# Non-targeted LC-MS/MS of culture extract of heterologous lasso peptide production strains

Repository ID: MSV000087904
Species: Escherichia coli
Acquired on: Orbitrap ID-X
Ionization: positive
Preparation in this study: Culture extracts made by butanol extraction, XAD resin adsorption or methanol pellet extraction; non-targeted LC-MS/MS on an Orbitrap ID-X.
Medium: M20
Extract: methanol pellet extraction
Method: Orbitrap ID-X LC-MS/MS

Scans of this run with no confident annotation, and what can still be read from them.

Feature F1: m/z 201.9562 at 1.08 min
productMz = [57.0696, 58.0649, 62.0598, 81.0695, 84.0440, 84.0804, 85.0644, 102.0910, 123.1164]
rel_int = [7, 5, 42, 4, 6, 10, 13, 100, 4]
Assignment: Likely inorganic or metal-containing ion. This scan alone may not settle the call.

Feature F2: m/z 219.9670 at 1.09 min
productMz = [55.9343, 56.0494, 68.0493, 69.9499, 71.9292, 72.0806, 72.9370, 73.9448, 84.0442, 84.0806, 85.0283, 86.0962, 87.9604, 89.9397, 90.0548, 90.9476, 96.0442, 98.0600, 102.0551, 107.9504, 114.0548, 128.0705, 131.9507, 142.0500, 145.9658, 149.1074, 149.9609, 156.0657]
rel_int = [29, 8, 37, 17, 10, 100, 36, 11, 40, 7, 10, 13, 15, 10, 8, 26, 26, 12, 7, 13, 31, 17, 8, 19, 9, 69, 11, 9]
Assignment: Likely inorganic or metal-containing ion. This scan alone may not settle the call.

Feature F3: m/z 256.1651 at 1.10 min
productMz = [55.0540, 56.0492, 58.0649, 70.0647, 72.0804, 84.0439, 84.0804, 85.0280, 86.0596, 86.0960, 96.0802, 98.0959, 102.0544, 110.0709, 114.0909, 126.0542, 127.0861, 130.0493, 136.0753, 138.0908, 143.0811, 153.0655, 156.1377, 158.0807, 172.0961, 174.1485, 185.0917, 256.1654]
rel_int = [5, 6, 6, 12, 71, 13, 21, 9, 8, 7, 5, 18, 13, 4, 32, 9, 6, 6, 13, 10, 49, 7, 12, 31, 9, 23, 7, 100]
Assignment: Best ion formula, uncertain: C12H22N3O3+. This scan alone may not settle the call.
Peak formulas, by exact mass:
- m/z 55.0540 C4H7+
- m/z 56.0492 C3H6N+
- m/z 58.0649 C3H8N+
- m/z 70.0647 C4H8N+
- m/z 72.0804 C4H10N+
- m/z 84.0439 C4H6NO+
- m/z 84.0804 C5H10N+
- m/z 85.0280 C4H5O2+
- m/z 86.0596 C4H8NO+
- m/z 86.0960 C5H12N+
- m/z 96.0802 C6H10N+
- m/z 98.0959 C6H12N+
- m/z 102.0544 C4H8NO2+
- m/z 110.0709 C5H8N3+
- m/z 114.0909 C6H12NO+
- m/z 126.0542 C6H8NO2+
- m/z 127.0861 C6H11N2O+
- m/z 130.0493 C5H8NO3+
- m/z 136.0753 C8H10NO+
- m/z 138.0908 C8H12NO+
- m/z 143.0811 C6H11N2O2+
- m/z 153.0655 C7H9N2O2+
- m/z 156.1377 C9H18NO+
- m/z 158.0807 C7H12NO3+ (C5H10N2 lost)
- m/z 172.0961 C8H14NO3+ (C4H8N2 lost)
- m/z 174.1485 C9H20NO2+ (C3H2N2O lost)
- m/z 185.0917 C8H13N2O3+ (C4H9N lost)
- m/z 256.1654 C12H22N3O3+ precursor

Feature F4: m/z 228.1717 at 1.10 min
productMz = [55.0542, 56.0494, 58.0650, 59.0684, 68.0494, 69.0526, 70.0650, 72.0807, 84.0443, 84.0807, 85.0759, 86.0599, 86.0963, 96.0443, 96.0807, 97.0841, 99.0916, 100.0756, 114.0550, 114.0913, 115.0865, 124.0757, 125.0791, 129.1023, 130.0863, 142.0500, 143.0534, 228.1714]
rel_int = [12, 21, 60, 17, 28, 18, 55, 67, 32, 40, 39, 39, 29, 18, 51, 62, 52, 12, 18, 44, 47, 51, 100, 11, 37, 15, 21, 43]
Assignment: Best ion formula, uncertain: C11H22N3O2+. This scan alone may not settle the call.
Peak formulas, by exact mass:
- m/z 55.0542 C4H7+
- m/z 56.0494 C3H6N+
- m/z 58.0650 C3H8N+
- m/z 68.0494 C4H6N+
- m/z 70.0650 C4H8N+
- m/z 72.0807 C4H10N+
- m/z 84.0443 C4H6NO+
- m/z 84.0807 C5H10N+
- m/z 85.0759 C4H9N2+
- m/z 86.0599 C4H8NO+
- m/z 86.0963 C5H12N+
- m/z 96.0443 C5H6NO+
- m/z 96.0807 C6H10N+
- m/z 99.0916 C5H11N2+
- m/z 100.0756 C5H10NO+
- m/z 114.0550 C5H8NO2+
- m/z 114.0913 C6H12NO+
- m/z 115.0865 C5H11N2O+
- m/z 124.0757 C7H10NO+
- m/z 129.1023 C6H13N2O+ (C5H9NO lost)
- m/z 130.0863 C6H12NO2+ (C5H10N2 lost)
- m/z 228.1714 C11H22N3O2+ precursor

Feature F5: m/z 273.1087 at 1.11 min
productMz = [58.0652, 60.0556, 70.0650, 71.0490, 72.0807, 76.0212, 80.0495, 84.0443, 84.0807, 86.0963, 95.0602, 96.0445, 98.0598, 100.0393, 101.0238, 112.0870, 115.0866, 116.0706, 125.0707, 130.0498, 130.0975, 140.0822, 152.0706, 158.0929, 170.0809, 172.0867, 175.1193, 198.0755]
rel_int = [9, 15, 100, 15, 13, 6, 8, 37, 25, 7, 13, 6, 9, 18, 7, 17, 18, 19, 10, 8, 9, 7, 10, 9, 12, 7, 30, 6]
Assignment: Best ion formula, uncertain: C11H17N2O6+. Likely class: Carboxylic acids and derivatives.
Peak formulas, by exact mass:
- m/z 58.0652 C3H8N+
- m/z 70.0650 C4H8N+
- m/z 71.0490 C4H7O+
- m/z 72.0807 C4H10N+
- m/z 80.0495 C5H6N+
- m/z 84.0443 C4H6NO+
- m/z 84.0807 C5H10N+
- m/z 86.0963 C5H12N+
- m/z 95.0602 C5H7N2+
- m/z 96.0445 C5H6NO+
- m/z 98.0598 C5H8NO+
- m/z 100.0393 C4H6NO2+
- m/z 101.0238 C4H5O3+
- m/z 115.0866 C5H11N2O+
- m/z 116.0706 C5H10NO2+
- m/z 125.0707 C6H9N2O+
- m/z 130.0498 C5H8NO3+
- m/z 152.0706 C8H10NO2+
- m/z 170.0809 C8H12NO3+
- m/z 198.0755 C9H12NO4+ (C2H5NO2 lost)

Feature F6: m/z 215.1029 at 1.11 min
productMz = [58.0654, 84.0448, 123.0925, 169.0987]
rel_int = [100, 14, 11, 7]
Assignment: Ion C9H15N2O4+, likely [M+H]+ of C9H14N2O4; structure open. Likely class: Carboxylic acids and derivatives.
Peak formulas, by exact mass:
- m/z 58.0654 C3H8N+
- m/z 84.0448 C4H6NO+
- m/z 123.0925 C7H11N2+ (C2H4O4 lost)

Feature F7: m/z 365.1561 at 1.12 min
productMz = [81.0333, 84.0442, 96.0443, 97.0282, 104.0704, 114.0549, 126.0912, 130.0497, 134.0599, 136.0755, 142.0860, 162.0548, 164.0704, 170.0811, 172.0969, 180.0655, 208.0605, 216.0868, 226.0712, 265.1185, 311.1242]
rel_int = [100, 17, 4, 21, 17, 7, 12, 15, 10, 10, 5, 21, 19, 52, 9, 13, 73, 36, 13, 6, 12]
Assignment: Ion C14H25N2O9+, likely [M+H]+ of C14H24N2O9; structure open.
Peak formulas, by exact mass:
- m/z 81.0333 C5H5O+
- m/z 84.0442 C4H6NO+
- m/z 96.0443 C5H6NO+
- m/z 97.0282 C5H5O2+
- m/z 104.0704 C4H10NO2+
- m/z 114.0549 C5H8NO2+
- m/z 126.0912 C7H12NO+
- m/z 130.0497 C5H8NO3+
- m/z 134.0599 C8H8NO+
- m/z 136.0755 C8H10NO+
- m/z 142.0860 C7H12NO2+
- m/z 162.0548 C9H8NO2+
- m/z 164.0704 C9H10NO2+
- m/z 170.0811 C8H12NO3+
- m/z 172.0969 C8H14NO3+
- m/z 180.0655 C9H10NO3+
- m/z 216.0868 C9H14NO5+
- m/z 265.1185 C13H17N2O4+
- m/z 311.1242 C14H19N2O6+ (3 H2O lost)

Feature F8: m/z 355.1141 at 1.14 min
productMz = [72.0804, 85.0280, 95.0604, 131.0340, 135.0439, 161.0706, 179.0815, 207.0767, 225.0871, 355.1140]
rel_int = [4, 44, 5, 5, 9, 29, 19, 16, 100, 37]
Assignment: Mass differences fit C6H8O6 to 179.0815. Candidate ion formulas, none certain: C15H19N2O8+, score 0.89. Top candidate: [M+H]+ of C15H18N2O8. If C15H19N2O8+: main product ions: 225.0871 C10H13N2O4+, 207.0767 C10H11N2O3+, 179.0815 C9H11N2O2+, 161.0706 C9H9N2O+, 135.0439 C8H7O2+, 131.0340 C5H7O4+, 95.0604 C5H7N2+, 85.0280 C4H5O2+, 72.0804 C4H10N+.

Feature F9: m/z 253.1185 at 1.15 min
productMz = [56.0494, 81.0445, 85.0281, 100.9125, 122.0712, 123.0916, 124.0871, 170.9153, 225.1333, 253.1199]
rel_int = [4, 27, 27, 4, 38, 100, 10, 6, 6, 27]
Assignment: Best ion formula, uncertain: C12H17N2O4+.
Structure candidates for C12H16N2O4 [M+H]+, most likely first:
- (2-oxooxolan-3-yl) 4-amino-1-propylpyrrole-2-carboxylate, CCCn1cc(N)cc1C(=O)OC1CCOC1=O: 0.14
- other: 0.86
Peak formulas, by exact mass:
- m/z 56.0494 C3H6N+
- m/z 81.0445 C4H5N2+
- m/z 85.0281 C4H5O2+
- m/z 123.0916 C7H11N2+
- m/z 253.1199 C12H17N2O4+ precursor

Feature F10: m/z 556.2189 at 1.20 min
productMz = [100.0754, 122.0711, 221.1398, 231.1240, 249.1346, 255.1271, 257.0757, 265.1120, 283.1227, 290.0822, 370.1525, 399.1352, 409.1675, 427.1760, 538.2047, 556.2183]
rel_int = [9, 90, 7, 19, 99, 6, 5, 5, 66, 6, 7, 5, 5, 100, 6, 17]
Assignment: Ion C22H34N7O8S+, likely [M+H]+ of C22H33N7O8S; structure open.
Structure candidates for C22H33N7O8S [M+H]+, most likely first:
- CC(=C(CCO)SCC(NC(=O)CCC(N)C(=O)O)C(=O)NCC(=O)O)N(C=O)Cc1cnc(C)nc1N (in silico): 0.13
- other: 0.87
Peak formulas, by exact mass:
- m/z 100.0754 C5H10NO+
- m/z 122.0711 C6H8N3+
- m/z 221.1398 C11H17N4O+
- m/z 231.1240 C12H15N4O+
- m/z 249.1346 C12H17N4O2+
- m/z 255.1271 C11H19N4OS+
- m/z 257.0757 C10H13N2O6+
- m/z 265.1120 C12H17N4OS+
- m/z 290.0822 C11H12N7OS+
- m/z 427.1760 C17H27N6O5S+
- m/z 556.2183 C22H34N7O8S+ precursor

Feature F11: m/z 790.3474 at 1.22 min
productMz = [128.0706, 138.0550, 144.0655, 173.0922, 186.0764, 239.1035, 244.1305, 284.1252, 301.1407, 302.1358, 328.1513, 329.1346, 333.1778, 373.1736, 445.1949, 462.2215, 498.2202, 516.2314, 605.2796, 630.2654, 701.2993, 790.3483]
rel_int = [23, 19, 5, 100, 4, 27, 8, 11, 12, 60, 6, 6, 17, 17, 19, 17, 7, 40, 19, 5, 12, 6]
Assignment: Tentatively CC(=O)NC1C2OCC(O2)C(O)C1OC(C)C(=O)NC(C)C(=O)NC(CCC(=O)NC(CCCC(N)C(=O)O)C(=O)NC(C)C(=O)NC(C)C(=O)O)C(=O)O or a related isomer (C32H51N7O16, [M+H]+). Likely class: Carboxylic acids and derivatives.
Structure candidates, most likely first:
- CC(=O)NC1C2OCC(O2)C(O)C1OC(C)C(=O)NC(C)C(=O)NC(CCC(=O)NC(CCCC(N)C(=O)O)C(=O)NC(C)C(=O)NC(C)C(=O)O)C(=O)O as [M+H]+: 0.06
- CC(=O)NC1C(O)OC(CO)C(O)C1OC(C)C(=O)NC(C)C(=O)NC(CCC(=O)NC(CCCC(N)C(=O)O)C(=O)NC(C)C(=O)NC(C)C(=O)O)C(=O)O as [M+H-H2O]+: 0.04
- other: 0.90
Peak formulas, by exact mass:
- m/z 128.0706 C6H10NO2+
- m/z 138.0550 C7H8NO2+
- m/z 144.0655 C6H10NO3+
- m/z 173.0922 C7H13N2O3+
- m/z 239.1035 C12H11N6+
- m/z 244.1305 C11H14N7+
- m/z 284.1252 C13H14N7O+
- m/z 301.1407 C14H17N6O2+
- m/z 302.1358 C13H16N7O2+
- m/z 701.2993 C29H45N6O14+ (C3H7NO2 lost)
- m/z 790.3483 C32H52N7O16+ precursor

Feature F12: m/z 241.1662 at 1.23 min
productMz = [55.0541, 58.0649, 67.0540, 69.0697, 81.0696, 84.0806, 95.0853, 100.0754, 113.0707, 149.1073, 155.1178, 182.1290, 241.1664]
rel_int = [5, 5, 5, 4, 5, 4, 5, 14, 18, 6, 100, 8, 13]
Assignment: Candidate ion formulas, none certain: C11H21N4O2+, score 0.55. If C11H21N4O2+: fragment formulas: 182.1290 C9H16N3O+, 155.1178 C8H15N2O+, 149.1073 C9H13N2+, 113.0707 C5H9N2O+, 100.0754 C5H10NO+, 95.0853 C7H11+, 84.0806 C5H10N+, 81.0696 C6H9+, 69.0697 C5H9+, 67.0540 C5H7+, 58.0649 C3H8N+, 55.0541 C4H7+.

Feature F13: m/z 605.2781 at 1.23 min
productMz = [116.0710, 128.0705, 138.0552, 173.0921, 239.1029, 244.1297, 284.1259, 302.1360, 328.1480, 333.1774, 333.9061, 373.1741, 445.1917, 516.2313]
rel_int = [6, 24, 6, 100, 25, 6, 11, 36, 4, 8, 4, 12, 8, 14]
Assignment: Tentatively CC(O)C(=O)NC(C)C(=O)NC(CCC(=O)NC(CCCC(N)C(=O)O)C(=O)NC(C)C(=O)NC(C)C(=O)O)C(=O)O or a related isomer (C24H40N6O12, [M+H]+). Likely class: Carboxylic acids and derivatives.
Structure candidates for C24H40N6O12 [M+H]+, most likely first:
- CC(O)C(=O)NC(C)C(=O)NC(CCC(=O)NC(CCCC(N)C(=O)O)C(=O)NC(C)C(=O)NC(C)C(=O)O)C(=O)O: 0.39
- other: 0.61
Peak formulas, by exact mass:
- m/z 116.0710 C5H10NO2+
- m/z 128.0705 C6H10NO2+
- m/z 138.0552 C7H8NO2+
- m/z 173.0921 C7H13N2O3+
- m/z 244.1297 C10H18N3O4+
- m/z 333.1774 C13H25N4O6+
- m/z 373.1741 C17H27NO8+•
- m/z 445.1917 C18H29N4O9+

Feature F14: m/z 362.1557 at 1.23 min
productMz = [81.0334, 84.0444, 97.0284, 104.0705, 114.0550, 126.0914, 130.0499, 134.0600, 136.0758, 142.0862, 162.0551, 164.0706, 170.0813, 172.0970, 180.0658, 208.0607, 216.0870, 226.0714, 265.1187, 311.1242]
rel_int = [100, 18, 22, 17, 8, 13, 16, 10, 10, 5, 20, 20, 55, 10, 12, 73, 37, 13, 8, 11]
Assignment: Ion C14H24N3O8+, likely [M+H]+ of C14H23N3O8; structure open. Likely class: Carboxylic acids and derivatives. This scan alone may not settle the call.
Peak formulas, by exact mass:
- m/z 81.0334 C5H5O+
- m/z 84.0444 C4H6NO+
- m/z 97.0284 C5H5O2+
- m/z 104.0705 C4H10NO2+
- m/z 114.0550 C5H8NO2+
- m/z 126.0914 C7H12NO+
- m/z 130.0499 C5H8NO3+
- m/z 134.0600 C8H8NO+
- m/z 136.0758 C8H10NO+
- m/z 142.0862 C7H12NO2+
- m/z 162.0551 C9H8NO2+
- m/z 164.0706 C9H10NO2+
- m/z 170.0813 C8H12NO3+
- m/z 172.0970 C8H14NO3+
- m/z 180.0658 C9H10NO3+
- m/z 216.0870 C9H14NO5+
- m/z 226.0714 C10H12NO5+
- m/z 265.1187 C13H17N2O4+ (CH7NO4 lost)

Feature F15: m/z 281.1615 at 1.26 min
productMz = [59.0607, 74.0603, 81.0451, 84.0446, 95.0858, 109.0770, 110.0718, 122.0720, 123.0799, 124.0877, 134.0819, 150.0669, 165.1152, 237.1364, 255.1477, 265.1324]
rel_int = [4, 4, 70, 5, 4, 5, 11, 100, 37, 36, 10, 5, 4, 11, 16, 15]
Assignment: Ion C13H21N4O3+, likely [M+H]+ of C13H20N4O3; structure open. Likely class: Carboxylic acids and derivatives. This scan alone may not settle the call.
Peak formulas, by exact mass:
- m/z 59.0607 C2H7N2+
- m/z 74.0603 C3H8NO+
- m/z 81.0451 C4H5N2+
- m/z 84.0446 C4H6NO+
- m/z 95.0858 C7H11+
- m/z 110.0718 C5H8N3+
- m/z 122.0720 C6H8N3+
- m/z 123.0799 C8H11O+
- m/z 124.0877 C6H10N3+
- m/z 134.0819 C5H12NO3+
- m/z 150.0669 C7H8N3O+

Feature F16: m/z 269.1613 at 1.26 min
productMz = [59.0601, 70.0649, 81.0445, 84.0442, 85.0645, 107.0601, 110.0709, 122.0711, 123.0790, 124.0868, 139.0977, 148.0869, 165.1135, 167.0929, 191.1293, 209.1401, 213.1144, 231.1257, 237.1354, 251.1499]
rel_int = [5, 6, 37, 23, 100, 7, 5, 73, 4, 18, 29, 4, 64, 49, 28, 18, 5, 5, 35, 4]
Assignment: Best ion formula, uncertain: C12H21N4O3+.
Peak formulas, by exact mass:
- m/z 59.0601 C2H7N2+
- m/z 70.0649 C4H8N+
- m/z 81.0445 C4H5N2+
- m/z 84.0442 C4H6NO+
- m/z 85.0645 C5H9O+
- m/z 107.0601 C6H7N2+
- m/z 110.0709 C5H8N3+
- m/z 122.0711 C6H8N3+
- m/z 124.0868 C6H10N3+
- m/z 139.0977 C6H11N4+
- m/z 148.0869 C8H10N3+
- m/z 165.1135 C8H13N4+
- m/z 167.0929 C7H11N4O+
- m/z 191.1293 C10H15N4+ (C2H6O3 lost)
- m/z 209.1401 C10H17N4O+ (C2H4O2 lost)
- m/z 251.1499 C12H19N4O2+ (H2O lost)

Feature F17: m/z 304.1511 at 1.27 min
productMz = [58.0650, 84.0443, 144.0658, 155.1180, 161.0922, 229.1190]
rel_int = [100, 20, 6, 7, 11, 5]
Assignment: Candidate ion formulas, none certain: C12H22N3O6+, score 0.54. Top candidate: [M+H]+ of C12H21N3O6. If C12H22N3O6+: assigned ions: 229.1190 C10H17N2O4+, 161.0922 C6H13N2O3+, 155.1180 C8H15N2O+, 144.0658 C6H10NO3+, 84.0443 C4H6NO+, 58.0650 C3H8N+. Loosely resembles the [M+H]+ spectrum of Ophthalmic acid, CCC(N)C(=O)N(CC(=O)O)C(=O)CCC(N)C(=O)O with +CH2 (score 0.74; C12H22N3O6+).

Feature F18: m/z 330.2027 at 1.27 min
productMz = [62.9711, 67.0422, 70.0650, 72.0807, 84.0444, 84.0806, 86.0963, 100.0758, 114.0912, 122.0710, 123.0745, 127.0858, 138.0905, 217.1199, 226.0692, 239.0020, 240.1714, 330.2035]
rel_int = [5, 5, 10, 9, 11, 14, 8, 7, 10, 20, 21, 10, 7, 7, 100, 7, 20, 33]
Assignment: Best ion formula, uncertain: C15H28N3O5+. Another ion of the same compound would help confirm this. Much of the strong signal is not assigned to this ion.

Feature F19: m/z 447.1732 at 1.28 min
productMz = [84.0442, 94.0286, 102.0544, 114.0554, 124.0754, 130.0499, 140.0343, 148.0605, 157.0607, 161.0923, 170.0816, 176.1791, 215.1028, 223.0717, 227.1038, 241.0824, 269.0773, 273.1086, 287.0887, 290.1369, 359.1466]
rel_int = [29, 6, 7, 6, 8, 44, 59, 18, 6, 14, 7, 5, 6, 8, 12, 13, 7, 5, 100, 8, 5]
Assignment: Low-mass fragments fit 170.0816 C8H12NO3+, 161.0923 C6H13N2O3+, 157.0607 C6H9N2O3+, 148.0605 C5H10NO4+, 140.0343 C6H6NO3+, 130.0499 C5H8NO3+, 124.0754 C7H10NO+, 114.0554 C5H8NO2+, 102.0544 C4H8NO2+, 94.0286 C5H4NO+, 84.0442 C4H6NO+. Candidate ion formulas, none certain: C17H27N4O10+, score 0.22.
